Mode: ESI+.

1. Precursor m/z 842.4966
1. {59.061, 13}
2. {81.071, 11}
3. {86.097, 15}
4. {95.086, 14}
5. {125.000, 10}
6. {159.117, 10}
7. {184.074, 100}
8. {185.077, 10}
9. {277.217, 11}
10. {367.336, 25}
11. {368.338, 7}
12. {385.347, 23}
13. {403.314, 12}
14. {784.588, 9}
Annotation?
By mass alone: 95.086 C7H11+, 86.097 C5H12N+, 81.071 C6H9+, 59.061 C2H7N2+. It comes off at 835 s.

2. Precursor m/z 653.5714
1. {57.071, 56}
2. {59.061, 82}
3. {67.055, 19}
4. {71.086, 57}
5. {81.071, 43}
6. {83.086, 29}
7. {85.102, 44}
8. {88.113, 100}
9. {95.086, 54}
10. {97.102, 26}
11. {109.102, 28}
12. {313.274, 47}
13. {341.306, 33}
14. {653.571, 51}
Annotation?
Tentative composition C40H77O6+. Estimated probability 0.53. It comes off at 836 s.
Annotated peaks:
- 653.571 C40H77O6+ (precursor)
- 341.306 C21H41O3+
- 313.274 C19H37O3+
- 109.102 C8H13+
- 97.102 C7H13+
- 95.086 C7H11+
- 85.102 C6H13+
- 83.086 C6H11+
- 81.071 C6H9+
- 71.086 C5H11+
- 67.055 C5H7+
- 57.071 C4H9+

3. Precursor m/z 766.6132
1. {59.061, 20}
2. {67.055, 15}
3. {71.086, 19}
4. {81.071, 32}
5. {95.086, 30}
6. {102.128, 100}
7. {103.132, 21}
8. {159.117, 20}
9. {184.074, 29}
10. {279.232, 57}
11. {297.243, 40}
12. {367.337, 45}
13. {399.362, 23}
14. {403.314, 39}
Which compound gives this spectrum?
By mass alone: 102.128 C6H16N+, 95.086 C7H11+, 81.071 C6H9+, 71.086 C5H11+, 67.055 C5H7+, 59.061 C2H7N2+. It comes off at 837 s.

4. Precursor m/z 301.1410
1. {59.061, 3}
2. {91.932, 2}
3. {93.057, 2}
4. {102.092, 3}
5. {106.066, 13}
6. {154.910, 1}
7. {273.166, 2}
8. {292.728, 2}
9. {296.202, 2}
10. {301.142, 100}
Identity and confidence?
By mass alone: 106.066 C7H8N+, 59.061 C2H7N2+. It comes off at 838 s.

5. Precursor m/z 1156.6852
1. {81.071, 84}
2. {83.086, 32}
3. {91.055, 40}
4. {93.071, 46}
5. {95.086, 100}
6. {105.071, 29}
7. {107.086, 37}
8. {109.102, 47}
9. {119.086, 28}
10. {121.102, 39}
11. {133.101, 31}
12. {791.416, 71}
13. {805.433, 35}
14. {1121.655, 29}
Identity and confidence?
Losses from the precursor: H2O + NH3 to 1121.655. By mass alone: 121.102 C9H13+, 119.086 C9H11+, 109.102 C8H13+, 107.086 C8H11+, 105.071 C8H9+, 95.086 C7H11+, 93.071 C7H9+, 91.055 C7H7+, 83.086 C6H11+, 81.071 C6H9+. It comes off at 839 s.

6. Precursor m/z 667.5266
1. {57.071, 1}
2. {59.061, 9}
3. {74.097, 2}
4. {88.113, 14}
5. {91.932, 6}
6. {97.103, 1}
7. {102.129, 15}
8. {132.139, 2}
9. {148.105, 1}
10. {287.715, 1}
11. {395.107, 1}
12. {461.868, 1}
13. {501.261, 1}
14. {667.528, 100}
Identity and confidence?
Composition C41H72NaO5+; not identified further. This ion alone may not settle the call. It comes off at 839 s.

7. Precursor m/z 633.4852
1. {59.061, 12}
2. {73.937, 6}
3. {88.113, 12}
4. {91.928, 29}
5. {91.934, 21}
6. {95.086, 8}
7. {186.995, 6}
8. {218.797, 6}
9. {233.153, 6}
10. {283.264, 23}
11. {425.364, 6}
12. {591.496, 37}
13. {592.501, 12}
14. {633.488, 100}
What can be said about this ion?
Tentative composition C37H70KO5+. This ion alone may not settle the call. It comes off at 839 s.

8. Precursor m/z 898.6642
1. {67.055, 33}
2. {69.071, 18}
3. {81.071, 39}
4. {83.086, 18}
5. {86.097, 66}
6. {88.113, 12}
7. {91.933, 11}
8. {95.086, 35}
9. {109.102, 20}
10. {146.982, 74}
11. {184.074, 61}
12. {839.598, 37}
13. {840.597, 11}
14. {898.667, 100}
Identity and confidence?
Losses from the precursor: C3H9N to 839.598. By mass alone: 109.102 C8H13+, 95.086 C7H11+, 88.113 C5H14N+, 86.097 C5H12N+, 83.086 C6H11+, 81.071 C6H9+, 69.071 C5H9+, 67.055 C5H7+. It comes off at 840 s.

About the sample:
Sample origin: Homo sapiens
Acquired on: Q-Exactive
Preparation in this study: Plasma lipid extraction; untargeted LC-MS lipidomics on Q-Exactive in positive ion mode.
Material: plasma
Method: positive mode LC-MS, Q-Exactive
Clinical group: normal control
Project: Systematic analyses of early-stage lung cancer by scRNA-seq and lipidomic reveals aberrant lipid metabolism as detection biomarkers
